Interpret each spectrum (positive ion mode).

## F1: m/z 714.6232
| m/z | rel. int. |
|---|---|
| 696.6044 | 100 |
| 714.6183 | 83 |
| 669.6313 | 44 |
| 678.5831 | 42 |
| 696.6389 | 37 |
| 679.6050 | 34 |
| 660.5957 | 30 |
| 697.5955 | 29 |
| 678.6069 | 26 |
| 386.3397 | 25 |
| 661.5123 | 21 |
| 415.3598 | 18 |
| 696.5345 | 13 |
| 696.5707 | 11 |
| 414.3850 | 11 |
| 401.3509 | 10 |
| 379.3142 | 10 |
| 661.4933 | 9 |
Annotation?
Ion formula probably C42H84NO7+. This scan alone may not settle the call. It comes off at 10.3 min.
Peak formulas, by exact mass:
- m/z 660.5957 C42H78NO4+ loss of 3 H2O
- m/z 678.6069 C42H80NO5+ loss of 2 H2O
- m/z 697.5955 C42H81O7+ loss of NH3
- m/z 714.6183 C42H84NO7+ precursor

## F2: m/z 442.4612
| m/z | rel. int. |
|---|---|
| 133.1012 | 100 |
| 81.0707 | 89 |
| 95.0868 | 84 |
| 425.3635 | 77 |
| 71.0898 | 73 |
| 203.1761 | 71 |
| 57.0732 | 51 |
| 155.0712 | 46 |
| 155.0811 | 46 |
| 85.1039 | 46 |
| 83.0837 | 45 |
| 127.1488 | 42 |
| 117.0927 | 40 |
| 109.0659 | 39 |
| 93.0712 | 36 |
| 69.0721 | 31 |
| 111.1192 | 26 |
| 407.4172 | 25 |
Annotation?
Ion formula probably C28H60NO2+. It comes off at 10.3 min.

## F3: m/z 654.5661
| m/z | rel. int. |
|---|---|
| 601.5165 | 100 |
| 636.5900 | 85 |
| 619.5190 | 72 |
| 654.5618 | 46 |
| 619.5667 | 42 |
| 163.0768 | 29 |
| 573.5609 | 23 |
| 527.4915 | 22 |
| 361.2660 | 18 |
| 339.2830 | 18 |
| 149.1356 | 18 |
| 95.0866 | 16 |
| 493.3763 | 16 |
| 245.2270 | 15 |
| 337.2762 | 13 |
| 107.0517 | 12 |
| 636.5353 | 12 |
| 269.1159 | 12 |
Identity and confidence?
Ion formula probably C39H76NO6+. It comes off at 10.3 min.

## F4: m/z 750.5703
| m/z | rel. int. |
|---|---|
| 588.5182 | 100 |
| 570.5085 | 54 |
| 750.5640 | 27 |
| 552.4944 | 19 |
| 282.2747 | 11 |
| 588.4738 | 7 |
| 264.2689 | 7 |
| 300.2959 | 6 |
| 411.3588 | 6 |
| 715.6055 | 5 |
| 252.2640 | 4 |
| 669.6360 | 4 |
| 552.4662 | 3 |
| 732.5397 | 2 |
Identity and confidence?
A weak lead: HexCer 34:0;O5, C40H79NO11, [M+H]+. It comes off at 10.3 min.
Peak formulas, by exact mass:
- m/z 264.2689 C18H34N+
- m/z 411.3588 C29H47O+
- m/z 552.4944 C34H66NO4+
- m/z 570.5085 C34H68NO5+
- m/z 588.5182 C34H70NO6+

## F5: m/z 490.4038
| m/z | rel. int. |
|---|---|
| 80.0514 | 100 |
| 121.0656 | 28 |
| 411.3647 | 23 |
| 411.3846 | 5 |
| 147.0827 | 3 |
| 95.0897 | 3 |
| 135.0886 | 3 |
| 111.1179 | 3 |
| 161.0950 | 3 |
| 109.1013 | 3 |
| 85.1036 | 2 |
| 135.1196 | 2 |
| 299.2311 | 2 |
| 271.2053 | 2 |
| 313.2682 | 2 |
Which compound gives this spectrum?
Ion formula probably C34H52NO+. It comes off at 10.4 min.
Peak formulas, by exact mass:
- m/z 80.0514 C5H6N+
- m/z 121.0656 C8H9O+
- m/z 411.3647 C29H47O+ loss of C5H5N

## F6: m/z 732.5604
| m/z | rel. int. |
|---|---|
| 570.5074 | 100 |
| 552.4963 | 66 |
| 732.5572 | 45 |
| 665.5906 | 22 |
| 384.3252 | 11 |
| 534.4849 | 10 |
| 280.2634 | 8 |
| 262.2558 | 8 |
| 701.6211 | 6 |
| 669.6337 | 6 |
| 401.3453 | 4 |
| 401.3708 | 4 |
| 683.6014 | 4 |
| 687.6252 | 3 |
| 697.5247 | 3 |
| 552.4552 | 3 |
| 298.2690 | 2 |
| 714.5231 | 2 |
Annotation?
A weak lead: HexCer 34:1;O4, C40H77NO10, [M+H]+. It comes off at 10.4 min.
Peak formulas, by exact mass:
- m/z 262.2558 C18H32N+
- m/z 280.2634 C18H34NO+
- m/z 384.3252 C26H42NO+
- m/z 401.3453 C27H45O2+
- m/z 534.4849 C34H64NO3+
- m/z 552.4963 C34H66NO4+
- m/z 570.5074 C34H68NO5+
- m/z 732.5572 C40H78NO10+ precursor

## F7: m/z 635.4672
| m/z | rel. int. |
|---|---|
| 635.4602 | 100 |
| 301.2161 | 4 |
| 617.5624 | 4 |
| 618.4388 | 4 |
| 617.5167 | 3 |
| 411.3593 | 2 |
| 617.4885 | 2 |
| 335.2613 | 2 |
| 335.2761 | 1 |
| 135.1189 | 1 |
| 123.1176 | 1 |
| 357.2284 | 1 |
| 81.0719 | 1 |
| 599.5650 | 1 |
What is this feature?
Composition C39H64NaO5+; not identified further. Another ion of the same compound would help confirm this. It comes off at 10.4 min.

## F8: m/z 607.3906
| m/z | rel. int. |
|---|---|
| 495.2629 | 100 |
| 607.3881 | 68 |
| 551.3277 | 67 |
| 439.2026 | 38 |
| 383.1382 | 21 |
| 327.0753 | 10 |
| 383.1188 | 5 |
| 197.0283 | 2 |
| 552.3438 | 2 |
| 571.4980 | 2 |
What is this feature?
Ion C38H56O4P+, likely [M+H]+ of C38H55O4P; structure open. It comes off at 10.4 min.
Chance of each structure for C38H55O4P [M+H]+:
- CC(C)(C)c1ccc(OP(=O)(Oc2ccc(C(C)(C)C)cc2C(C)(C)C)Oc2ccc(C(C)(C)C)cc2C(C)(C)C)cc1 (in silico) 0.16
- (2-tert-butylphenyl) bis(2,4-ditert-butylphenyl) phosphate, CC(C)(C)c1ccc(OP(=O)(Oc2ccccc2C(C)(C)C)Oc2ccc(C(C)(C)C)cc2C(C)(C)C)c(C(C)(C)C)c1 0.04
- other 0.80
Peak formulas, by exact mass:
- m/z 327.0753 C18H16O4P+
- m/z 383.1382 C22H24O4P+
- m/z 439.2026 C26H32O4P+
- m/z 495.2629 C30H40O4P+
- m/z 551.3277 C34H48O4P+ loss of C4H8
- m/z 607.3881 C38H56O4P+ precursor

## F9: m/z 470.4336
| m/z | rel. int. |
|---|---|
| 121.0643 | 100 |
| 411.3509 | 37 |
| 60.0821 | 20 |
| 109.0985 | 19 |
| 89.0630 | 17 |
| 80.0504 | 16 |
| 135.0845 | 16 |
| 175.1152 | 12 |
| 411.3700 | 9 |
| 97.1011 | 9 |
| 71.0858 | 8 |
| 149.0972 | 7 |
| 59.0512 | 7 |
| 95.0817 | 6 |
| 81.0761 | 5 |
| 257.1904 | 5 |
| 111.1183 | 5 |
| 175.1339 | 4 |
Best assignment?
Candidate ion formulas, none certain: C32H56NO+, score 0.64. Top candidate: [M+H]+ of C32H55NO. Under C32H56NO+: fragments: 257.1904 C18H25O+, 149.0972 C10H13O+, 121.0643 C8H9O+, 111.1183 C8H15+, 97.1011 C7H13+, 80.0504 C5H6N+, 71.0858 C5H11+, 60.0821 C3H10N+. It comes off at 10.4 min.

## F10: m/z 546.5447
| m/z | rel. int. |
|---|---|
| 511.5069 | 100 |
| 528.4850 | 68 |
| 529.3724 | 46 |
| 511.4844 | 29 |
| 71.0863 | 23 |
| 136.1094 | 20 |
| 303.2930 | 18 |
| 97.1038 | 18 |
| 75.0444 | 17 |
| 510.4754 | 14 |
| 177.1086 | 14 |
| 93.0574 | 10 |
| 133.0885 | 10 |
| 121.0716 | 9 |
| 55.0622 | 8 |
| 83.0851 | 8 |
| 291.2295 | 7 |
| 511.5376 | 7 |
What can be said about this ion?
Mass differences fit H2O + NH3 to 511.5069. By mass alone: 83.0851 C6H11+, 75.0444 C3H7O2+, 71.0863 C5H11+. It comes off at 10.4 min.

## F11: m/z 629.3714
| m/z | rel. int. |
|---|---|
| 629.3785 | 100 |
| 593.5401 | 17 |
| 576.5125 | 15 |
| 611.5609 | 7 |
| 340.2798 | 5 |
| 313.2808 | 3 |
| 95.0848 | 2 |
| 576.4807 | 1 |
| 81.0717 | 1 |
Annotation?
Ion formula probably C38H55NaO4P+. Another ion of the same compound would help confirm this. It comes off at 10.4 min.

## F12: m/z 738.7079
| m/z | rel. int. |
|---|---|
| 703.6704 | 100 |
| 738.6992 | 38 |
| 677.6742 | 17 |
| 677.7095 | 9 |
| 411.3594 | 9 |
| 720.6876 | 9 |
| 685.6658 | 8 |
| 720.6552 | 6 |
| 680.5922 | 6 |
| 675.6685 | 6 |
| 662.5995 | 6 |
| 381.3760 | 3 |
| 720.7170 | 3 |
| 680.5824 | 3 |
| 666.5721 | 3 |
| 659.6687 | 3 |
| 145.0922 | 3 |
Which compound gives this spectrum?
Mass differences fit H2O + NH3 to 703.6704. Candidate ion formulas, none certain: C50H92NO2+, score 0.42. It comes off at 10.4 min.

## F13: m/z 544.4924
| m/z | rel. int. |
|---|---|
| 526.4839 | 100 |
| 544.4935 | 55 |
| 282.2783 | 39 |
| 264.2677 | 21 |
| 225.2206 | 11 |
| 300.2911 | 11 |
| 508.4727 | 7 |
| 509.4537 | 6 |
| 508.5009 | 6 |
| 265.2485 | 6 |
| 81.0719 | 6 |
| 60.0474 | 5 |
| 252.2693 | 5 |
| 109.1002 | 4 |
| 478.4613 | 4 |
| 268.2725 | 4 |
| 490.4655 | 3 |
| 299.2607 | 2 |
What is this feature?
A weak lead: Cer 32:0;O4, C32H65NO5, [M+H]+. It comes off at 10.4 min.
Peak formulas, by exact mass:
- m/z 81.0719 C6H9+
- m/z 109.1002 C8H13+
- m/z 225.2206 C15H29O+
- m/z 252.2693 C17H34N+
- m/z 264.2677 C18H34N+
- m/z 282.2783 C18H36NO+
- m/z 300.2911 C18H38NO2+
- m/z 508.4727 C32H62NO3+ loss of 2 H2O
- m/z 509.4537 C32H61O4+ loss of H2O + NH3
- m/z 526.4839 C32H64NO4+ loss of H2O
- m/z 544.4935 C32H66NO5+ precursor

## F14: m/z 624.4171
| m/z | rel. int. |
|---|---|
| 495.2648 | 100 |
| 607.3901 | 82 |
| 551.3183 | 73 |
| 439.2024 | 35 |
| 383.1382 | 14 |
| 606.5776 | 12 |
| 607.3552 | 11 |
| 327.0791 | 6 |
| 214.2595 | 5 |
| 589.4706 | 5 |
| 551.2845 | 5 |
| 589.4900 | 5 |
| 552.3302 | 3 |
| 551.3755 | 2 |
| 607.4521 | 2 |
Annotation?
Ion formula probably C38H59NO4P+. It comes off at 10.4 min.
Chance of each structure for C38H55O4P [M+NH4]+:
- CC(C)(C)c1ccc(OP(=O)(Oc2ccc(C(C)(C)C)cc2C(C)(C)C)Oc2ccc(C(C)(C)C)cc2C(C)(C)C)cc1 (in silico) 0.15
- other 0.85
Peak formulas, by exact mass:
- m/z 383.1382 C22H24O4P+
- m/z 439.2024 C26H32O4P+
- m/z 495.2648 C30H40O4P+
- m/z 607.3901 C38H56O4P+ loss of NH3

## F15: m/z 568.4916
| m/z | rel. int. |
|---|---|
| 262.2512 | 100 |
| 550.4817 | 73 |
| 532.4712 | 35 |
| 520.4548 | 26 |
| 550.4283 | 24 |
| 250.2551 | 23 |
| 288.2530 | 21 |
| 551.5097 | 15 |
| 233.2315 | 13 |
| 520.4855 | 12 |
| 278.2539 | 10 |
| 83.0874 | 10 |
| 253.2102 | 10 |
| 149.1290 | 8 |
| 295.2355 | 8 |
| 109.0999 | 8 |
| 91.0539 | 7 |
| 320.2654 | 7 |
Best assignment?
Ion C34H66NO5+, likely [M+H]+ of C34H65NO5; structure open. It comes off at 10.4 min.
Peak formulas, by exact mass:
- m/z 83.0874 C6H11+
- m/z 91.0539 C7H7+
- m/z 109.0999 C8H13+
- m/z 250.2551 C17H32N+
- m/z 262.2512 C18H32N+
- m/z 288.2530 C16H34NO3+
- m/z 532.4712 C34H62NO3+ loss of 2 H2O
- m/z 550.4817 C34H64NO4+ loss of H2O

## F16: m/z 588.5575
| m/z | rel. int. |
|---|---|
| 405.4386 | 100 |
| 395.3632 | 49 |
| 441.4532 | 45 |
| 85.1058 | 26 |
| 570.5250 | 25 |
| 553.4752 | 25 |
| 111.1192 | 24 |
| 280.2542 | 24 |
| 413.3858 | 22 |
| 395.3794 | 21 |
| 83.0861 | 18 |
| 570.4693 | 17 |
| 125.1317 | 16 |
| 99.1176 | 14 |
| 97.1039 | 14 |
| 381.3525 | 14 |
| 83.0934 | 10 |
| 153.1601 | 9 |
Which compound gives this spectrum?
By mass alone: 125.1317 C9H17+, 99.1176 C7H15+, 83.0861 C6H11+. It comes off at 10.4 min.

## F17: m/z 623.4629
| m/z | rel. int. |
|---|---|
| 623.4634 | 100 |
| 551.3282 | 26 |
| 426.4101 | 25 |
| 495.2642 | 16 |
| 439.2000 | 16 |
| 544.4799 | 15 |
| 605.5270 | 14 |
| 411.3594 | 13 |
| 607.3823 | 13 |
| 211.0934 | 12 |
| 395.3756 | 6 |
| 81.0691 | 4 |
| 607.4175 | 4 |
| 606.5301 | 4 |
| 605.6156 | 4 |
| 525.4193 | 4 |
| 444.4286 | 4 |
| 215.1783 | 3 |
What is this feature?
Ion formula probably C38H64NaO5+. Another ion of the same compound would help confirm this. It comes off at 10.4 min.

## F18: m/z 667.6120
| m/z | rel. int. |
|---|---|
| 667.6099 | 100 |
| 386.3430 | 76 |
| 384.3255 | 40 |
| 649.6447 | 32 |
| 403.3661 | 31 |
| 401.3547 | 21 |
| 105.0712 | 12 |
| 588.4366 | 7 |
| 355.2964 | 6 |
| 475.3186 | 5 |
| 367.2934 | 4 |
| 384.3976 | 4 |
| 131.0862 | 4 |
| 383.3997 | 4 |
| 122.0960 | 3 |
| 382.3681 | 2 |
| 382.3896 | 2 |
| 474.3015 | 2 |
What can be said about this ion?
Ion C44H79N2O2+, likely [M+H]+ of C44H78N2O2; structure open. It comes off at 10.5 min.
Chance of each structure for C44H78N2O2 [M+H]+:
- CCCCCCCCC=CCCCCCCCC(=O)NCc1cccc(CNC(=O)CCCCCCCCCCCCCCCCC)c1 (in silico) 0.11
- CCCCCCCCC=CCCCCCCCC(=O)NCc1ccc(CNC(=O)CCCCCCCCCCCCCCCCC)cc1 (in silico) 0.06
- other 0.83
Peak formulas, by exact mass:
- m/z 105.0712 C8H9+
- m/z 131.0862 C10H11+
- m/z 355.2964 C25H39O+
- m/z 383.3997 C24H51N2O+
- m/z 384.3255 C26H42NO+
- m/z 386.3430 C26H44NO+
- m/z 401.3547 C26H45N2O+
- m/z 403.3661 C26H47N2O+
- m/z 667.6099 C44H79N2O2+ precursor

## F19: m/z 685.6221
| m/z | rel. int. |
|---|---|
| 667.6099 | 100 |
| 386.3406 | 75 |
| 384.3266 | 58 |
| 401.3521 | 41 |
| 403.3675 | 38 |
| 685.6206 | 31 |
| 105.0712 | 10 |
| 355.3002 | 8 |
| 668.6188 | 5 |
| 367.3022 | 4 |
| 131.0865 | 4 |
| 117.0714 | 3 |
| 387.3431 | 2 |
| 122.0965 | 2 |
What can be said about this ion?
Ion C44H81N2O3+, likely [M+H]+ of C44H80N2O3; structure open. It comes off at 10.5 min.
Chance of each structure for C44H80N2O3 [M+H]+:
- CCCCCCCCCCCCCCCCCC(=O)NCc1cccc(CNC(=O)CCCCCCCCCCC(O)CCCCCC)c1 0.23
- CCCCCCCCCCCCCCCCCC(=O)NCc1cccc(CNC(=O)CCCCCCCCCCCCCCCCCO)c1 (in silico) 0.03
- other 0.74
Peak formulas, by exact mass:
- m/z 105.0712 C8H9+
- m/z 367.3022 C26H39O+
- m/z 384.3266 C26H42NO+
- m/z 386.3406 C26H44NO+
- m/z 401.3521 C26H45N2O+
- m/z 403.3675 C26H47N2O+
- m/z 667.6099 C44H79N2O2+ loss of H2O
- m/z 685.6206 C44H81N2O3+ precursor

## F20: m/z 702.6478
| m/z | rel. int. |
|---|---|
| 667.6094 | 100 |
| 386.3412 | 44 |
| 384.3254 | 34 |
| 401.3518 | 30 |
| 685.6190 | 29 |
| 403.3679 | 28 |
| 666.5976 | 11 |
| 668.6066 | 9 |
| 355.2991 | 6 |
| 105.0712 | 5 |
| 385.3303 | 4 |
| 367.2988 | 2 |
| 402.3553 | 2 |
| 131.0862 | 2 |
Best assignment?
Ion formula probably C44H84N3O3+. Another ion of the same compound would help confirm this. It comes off at 10.5 min.
Peak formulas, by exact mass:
- m/z 105.0712 C8H9+
- m/z 401.3518 C26H45N2O+
- m/z 403.3679 C26H47N2O+
- m/z 667.6094 C44H79N2O2+ loss of H2O + NH3
- m/z 668.6066 C43H78N3O2+ loss of CH6O
- m/z 685.6190 C44H81N2O3+ loss of NH3

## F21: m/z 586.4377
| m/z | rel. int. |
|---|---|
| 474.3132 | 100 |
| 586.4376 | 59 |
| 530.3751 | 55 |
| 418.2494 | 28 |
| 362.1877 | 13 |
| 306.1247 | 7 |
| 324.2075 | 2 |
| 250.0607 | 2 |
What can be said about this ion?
Ion C36H61NO3P+, likely [M+H]+ of C36H60NO3P; structure open. Class: Benzene and substituted derivatives. It comes off at 10.5 min.
Chance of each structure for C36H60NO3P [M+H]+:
- CCCCN(CCCC)P(=O)(Oc1ccc(C(C)(C)C)cc1C(C)(C)C)Oc1ccc(C(C)(C)C)cc1C(C)(C)C (in silico) 0.11
- CC(C)(C)c1cc(C(C)(C)C)c(OP(N)(=O)Oc2c(C(C)(C)C)cc(C(C)(C)C)cc2C(C)(C)C)c(C(C)(C)C)c1 (in silico) 0.03
- other 0.86
Peak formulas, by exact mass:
- m/z 306.1247 C16H21NO3P+
- m/z 362.1877 C20H29NO3P+
- m/z 418.2494 C24H37NO3P+
- m/z 474.3132 C28H45NO3P+
- m/z 530.3751 C32H53NO3P+ loss of C4H8
- m/z 586.4376 C36H61NO3P+ precursor

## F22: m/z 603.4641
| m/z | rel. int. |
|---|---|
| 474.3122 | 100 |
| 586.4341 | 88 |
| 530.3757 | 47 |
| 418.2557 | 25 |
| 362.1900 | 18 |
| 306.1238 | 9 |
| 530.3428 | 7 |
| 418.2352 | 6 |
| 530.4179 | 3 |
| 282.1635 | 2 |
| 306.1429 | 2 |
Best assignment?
Ion formula probably C36H64N2O3P+. Another ion of the same compound would help confirm this. It comes off at 10.5 min.
Peak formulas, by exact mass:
- m/z 306.1238 C16H21NO3P+
- m/z 362.1900 C20H29NO3P+
- m/z 418.2557 C24H37NO3P+
- m/z 474.3122 C28H45NO3P+
- m/z 530.3757 C32H53NO3P+ loss of C4H11N
- m/z 586.4341 C36H61NO3P+ loss of NH3

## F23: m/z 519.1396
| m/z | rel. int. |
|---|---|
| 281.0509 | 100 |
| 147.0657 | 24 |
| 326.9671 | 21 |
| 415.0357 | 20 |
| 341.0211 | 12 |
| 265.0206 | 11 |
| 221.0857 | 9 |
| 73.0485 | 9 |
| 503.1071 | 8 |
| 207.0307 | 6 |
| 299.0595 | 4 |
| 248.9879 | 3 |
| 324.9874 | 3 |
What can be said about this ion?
Likely siloxane background ion. It comes off at 10.5 min.

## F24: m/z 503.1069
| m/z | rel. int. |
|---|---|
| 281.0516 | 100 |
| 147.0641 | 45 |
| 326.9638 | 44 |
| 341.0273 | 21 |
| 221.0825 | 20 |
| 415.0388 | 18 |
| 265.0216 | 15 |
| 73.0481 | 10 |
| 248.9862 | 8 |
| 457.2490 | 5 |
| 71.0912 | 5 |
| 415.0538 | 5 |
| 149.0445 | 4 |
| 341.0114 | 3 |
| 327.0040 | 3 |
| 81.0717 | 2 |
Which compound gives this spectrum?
Likely siloxane background ion. It comes off at 10.5 min.

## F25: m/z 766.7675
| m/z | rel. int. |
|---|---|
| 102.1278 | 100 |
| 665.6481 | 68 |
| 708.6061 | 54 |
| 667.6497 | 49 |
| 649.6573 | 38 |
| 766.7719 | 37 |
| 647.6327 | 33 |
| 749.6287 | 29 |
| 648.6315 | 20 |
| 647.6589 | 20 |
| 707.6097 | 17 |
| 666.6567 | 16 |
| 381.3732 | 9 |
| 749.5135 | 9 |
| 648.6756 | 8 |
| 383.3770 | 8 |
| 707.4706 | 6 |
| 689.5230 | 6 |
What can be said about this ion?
By mass alone: 102.1278 C6H16N+. It comes off at 10.5 min.

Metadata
Acquired on: TripleTOF 5600
Study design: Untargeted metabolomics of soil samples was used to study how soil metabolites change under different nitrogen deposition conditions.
Run type: pooled QC
Method: positive mode, TripleTOF 5600
Study: Nitrogen deposition soil samples
Tags: untargeted soil metabolomics
